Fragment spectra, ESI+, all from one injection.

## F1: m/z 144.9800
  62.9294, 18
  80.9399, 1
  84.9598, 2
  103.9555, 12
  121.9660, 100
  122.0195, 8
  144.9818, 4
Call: Likely inorganic or metal-containing ion. Observed at 7.2 min.

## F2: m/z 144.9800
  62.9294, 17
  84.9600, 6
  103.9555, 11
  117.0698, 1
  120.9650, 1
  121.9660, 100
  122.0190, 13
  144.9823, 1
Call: Likely inorganic or metal-containing ion. Observed at 6.8 min.

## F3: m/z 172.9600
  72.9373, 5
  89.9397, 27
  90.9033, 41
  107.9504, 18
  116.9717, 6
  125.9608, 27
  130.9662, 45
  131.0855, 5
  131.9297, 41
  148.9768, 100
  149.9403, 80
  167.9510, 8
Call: Likely inorganic or metal-containing ion. Observed at 7.1 min.

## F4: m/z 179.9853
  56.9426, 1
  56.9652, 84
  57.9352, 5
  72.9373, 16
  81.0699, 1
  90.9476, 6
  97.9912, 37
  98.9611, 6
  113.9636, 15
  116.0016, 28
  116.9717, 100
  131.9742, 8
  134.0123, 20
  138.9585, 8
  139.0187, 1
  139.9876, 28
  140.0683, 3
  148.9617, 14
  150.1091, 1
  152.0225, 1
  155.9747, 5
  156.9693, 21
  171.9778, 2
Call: Likely inorganic or metal-containing ion. Observed at 7.2 min.

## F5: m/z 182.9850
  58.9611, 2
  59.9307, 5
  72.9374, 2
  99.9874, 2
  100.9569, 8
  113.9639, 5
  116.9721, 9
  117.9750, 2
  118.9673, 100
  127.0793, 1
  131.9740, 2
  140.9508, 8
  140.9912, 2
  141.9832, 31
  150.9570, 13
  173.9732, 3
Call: Likely inorganic or metal-containing ion. Observed at 7.1 min.

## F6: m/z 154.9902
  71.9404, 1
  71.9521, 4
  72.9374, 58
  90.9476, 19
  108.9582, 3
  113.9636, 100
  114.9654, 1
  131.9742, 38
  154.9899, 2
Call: Likely inorganic or metal-containing ion. Observed at 7.0 min.

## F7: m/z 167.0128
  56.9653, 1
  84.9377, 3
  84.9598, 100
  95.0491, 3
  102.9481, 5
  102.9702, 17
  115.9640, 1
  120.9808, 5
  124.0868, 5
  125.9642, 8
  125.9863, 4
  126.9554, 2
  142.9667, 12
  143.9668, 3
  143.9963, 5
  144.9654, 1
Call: Likely inorganic or metal-containing ion. Observed at 6.9 min.

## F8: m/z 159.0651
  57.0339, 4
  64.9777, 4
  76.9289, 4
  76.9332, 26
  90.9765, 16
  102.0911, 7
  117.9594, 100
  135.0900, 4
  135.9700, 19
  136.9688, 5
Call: Likely inorganic or metal-containing ion. Observed at 7.2 min.

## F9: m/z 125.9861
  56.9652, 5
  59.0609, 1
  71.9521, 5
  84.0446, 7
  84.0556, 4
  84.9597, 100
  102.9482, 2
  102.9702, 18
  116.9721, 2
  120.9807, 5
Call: Reads as calcium adduct ion (CaC3H4NO2+). Observed at 7.2 min.

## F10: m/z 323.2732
  79.0546, 4 "C6H7+"
  81.0699, 9 "C6H9+"
  83.0854, 4 "C6H11+"
  93.0701, 5 "C7H9+"
  95.0856, 17 "C7H11+"
  105.0700, 6 "C8H9+"
  107.0855, 8 "C8H11+"
  109.1012, 21 "C8H13+"
  117.0692, 5 "C9H9+"
  121.1010, 6 "C9H13+"
  131.0853, 6 "C10H11+"
  135.1169, 18 "C10H15+"
  147.1166, 7 "C11H15+"
  149.1330, 8 "C11H17+"
  159.1166, 6 "C12H15+"
  161.1319, 7 "C12H17+"
  189.1641, 6 "C14H21+"
  213.1633, 6 "C16H21+"
  264.2678, 43
  323.2738, 100 "precursor"
Call: Ion formula C24H35+; adduct and structure open. This scan alone may not settle the call. Observed at 6.9 min.

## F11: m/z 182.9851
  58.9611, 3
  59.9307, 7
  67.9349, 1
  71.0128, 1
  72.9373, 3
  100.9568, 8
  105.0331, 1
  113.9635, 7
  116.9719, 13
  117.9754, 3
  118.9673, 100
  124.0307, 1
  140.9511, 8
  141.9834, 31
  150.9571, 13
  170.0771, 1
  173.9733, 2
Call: Likely inorganic or metal-containing ion. Observed at 6.9 min.

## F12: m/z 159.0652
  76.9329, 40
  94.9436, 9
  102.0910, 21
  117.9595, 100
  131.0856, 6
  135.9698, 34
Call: Likely inorganic or metal-containing ion. Observed at 6.9 min.

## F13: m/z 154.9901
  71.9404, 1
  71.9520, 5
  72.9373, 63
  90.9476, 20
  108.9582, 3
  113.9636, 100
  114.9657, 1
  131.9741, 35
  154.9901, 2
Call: Likely inorganic or metal-containing ion. Observed at 6.9 min.

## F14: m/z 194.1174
  58.0655, 24 "C3H8N+"
  70.9421, 3
  70.9580, 1
  71.9295, 1
  71.9521, 20
  107.0489, 3 "C7H7O+"
  111.9683, 16
  111.9845, 3
  112.9664, 7
  112.9780, 7
  129.9787, 6
  130.9668, 5
  130.9771, 3
  130.9885, 7
  135.0439, 63 "C8H7O2+"
  136.0475, 3
  148.9769, 9
  194.1174, 100 "precursor"
Call: Ion C11H16NO2+, likely [M]+ of C11H16NO2; structure open. Observed at 7.1 min.
Chance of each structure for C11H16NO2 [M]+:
- (4-carboxyphenyl)methyl-trimethylazanium, C[N+](C)(C)Cc1ccc(C(=O)O)cc1 0.53
- something else 0.47

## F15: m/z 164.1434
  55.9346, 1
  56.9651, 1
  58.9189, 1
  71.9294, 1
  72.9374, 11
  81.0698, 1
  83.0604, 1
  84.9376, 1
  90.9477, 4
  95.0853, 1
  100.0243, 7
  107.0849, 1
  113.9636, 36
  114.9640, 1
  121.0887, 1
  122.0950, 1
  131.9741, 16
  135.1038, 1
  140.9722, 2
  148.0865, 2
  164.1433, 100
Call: Likely inorganic or metal-containing ion. Observed at 6.9 min.

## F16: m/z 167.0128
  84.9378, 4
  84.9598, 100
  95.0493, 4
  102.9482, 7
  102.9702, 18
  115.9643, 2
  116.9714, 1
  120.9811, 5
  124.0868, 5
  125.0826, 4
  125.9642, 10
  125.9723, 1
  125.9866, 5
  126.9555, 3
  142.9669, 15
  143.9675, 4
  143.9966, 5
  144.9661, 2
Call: Likely inorganic or metal-containing ion. Observed at 7.1 min.

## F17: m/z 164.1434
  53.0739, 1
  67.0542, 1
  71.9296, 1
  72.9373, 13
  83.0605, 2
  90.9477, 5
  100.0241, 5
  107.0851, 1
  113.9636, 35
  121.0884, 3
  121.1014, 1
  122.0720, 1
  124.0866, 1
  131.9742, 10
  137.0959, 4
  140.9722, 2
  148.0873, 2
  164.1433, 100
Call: Likely inorganic or metal-containing ion. This scan alone may not settle the call. Observed at 7.1 min.

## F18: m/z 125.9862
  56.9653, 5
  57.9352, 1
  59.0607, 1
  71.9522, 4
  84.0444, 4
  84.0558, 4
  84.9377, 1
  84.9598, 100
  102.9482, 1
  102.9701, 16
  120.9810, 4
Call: Reads as calcium adduct ion (CaC3H4NO2+). Observed at 7.0 min.

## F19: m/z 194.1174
  58.0656, 21 "C3H8N+"
  70.9420, 3
  70.9581, 1
  71.9521, 24
  72.9373, 1
  89.9626, 1
  107.0490, 4 "C7H7O+"
  111.9682, 22
  112.9668, 6
  112.9783, 10
  113.9634, 1
  129.9789, 8
  130.9671, 6
  130.9770, 2
  130.9889, 8
  135.0439, 65 "C8H7O2+"
  136.0475, 4
  148.9770, 10
  194.1174, 100 "precursor"
Call: Ion C11H16NO2+, likely [M]+ of C11H16NO2; structure open. Observed at 7.0 min.
Chance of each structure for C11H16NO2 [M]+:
- (4-carboxyphenyl)methyl-trimethylazanium, C[N+](C)(C)Cc1ccc(C(=O)O)cc1 0.53
- something else 0.47

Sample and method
Organism or sample type: Rattus norvegicus
MS platform: Q Exactive
Extract: 50% MeOH
Setting: site NY
Material: cecum
Method: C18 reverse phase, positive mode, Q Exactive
Study: CMI - SEED - Cecum Metabolomics
